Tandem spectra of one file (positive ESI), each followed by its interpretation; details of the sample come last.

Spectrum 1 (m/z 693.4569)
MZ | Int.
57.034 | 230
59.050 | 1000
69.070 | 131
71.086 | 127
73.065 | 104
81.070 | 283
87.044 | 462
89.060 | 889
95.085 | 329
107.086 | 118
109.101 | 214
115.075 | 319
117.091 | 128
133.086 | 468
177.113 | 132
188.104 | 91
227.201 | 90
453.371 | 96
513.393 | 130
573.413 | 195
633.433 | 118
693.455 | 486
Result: Ion formula probably C37H66NaO10+. A better scan would help confirm this. (p = 0.74). RT = 8.6 min.
Assigned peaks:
693.455: precursor
633.433: C35H62NaO8+ loss of C2H4O2
513.393: C31H54NaO4+
453.371: C29H50NaO2+
227.201: C14H27O2+
117.091: C6H13O2+
115.075: C6H11O2+
109.101: C8H13+
107.086: C8H11+
95.085: C7H11+
87.044: C4H7O2+
81.070: C6H9+
73.065: C4H9O+
71.086: C5H11+
69.070: C5H9+
59.050: C3H7O+
57.034: C3H5O+

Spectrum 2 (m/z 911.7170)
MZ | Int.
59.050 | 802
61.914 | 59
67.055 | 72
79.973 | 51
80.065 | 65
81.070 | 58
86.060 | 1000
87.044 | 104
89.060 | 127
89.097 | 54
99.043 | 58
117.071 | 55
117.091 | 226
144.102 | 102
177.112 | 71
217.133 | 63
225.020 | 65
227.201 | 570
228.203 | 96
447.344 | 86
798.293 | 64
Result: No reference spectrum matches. No formula scored well. Low-mass fragments fit 144.102 C7H14NO2+, 89.060 C4H9O2+, 87.044 C4H7O2+, 86.060 C4H8NO+, 81.070 C6H9+, 67.055 C5H7+, 59.050 C3H7O+. RT = 9.3 min

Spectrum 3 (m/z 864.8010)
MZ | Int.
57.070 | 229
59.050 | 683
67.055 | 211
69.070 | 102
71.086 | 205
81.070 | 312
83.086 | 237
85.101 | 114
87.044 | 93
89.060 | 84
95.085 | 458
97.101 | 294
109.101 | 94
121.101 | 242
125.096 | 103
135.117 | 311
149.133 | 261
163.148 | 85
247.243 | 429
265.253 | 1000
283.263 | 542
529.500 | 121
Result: Ion formula probably C54H106NO6+. RT = 9.3 min.
Assigned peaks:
283.263: C18H35O2+
265.253: C18H33O+
247.243: C18H31+
163.148: C12H19+
149.133: C11H17+
135.117: C10H15+
125.096: C8H13O+
121.101: C9H13+
109.101: C8H13+
97.101: C7H13+
95.085: C7H11+
87.044: C4H7O2+
85.101: C6H13+
83.086: C6H11+
81.070: C6H9+
71.086: C5H11+
69.070: C5H9+
67.055: C5H7+
59.050: C3H7O+
57.070: C4H9+

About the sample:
Organism: Homo sapiens
Mass spectrometer: Q Exactive
Study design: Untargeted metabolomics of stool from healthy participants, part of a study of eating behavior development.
Method: C18 RP-UHPLC, Q Exactive, positive mode
Extract: ethanol-water (9:1)
Material: stool
Clinical group: healthy
Dataset: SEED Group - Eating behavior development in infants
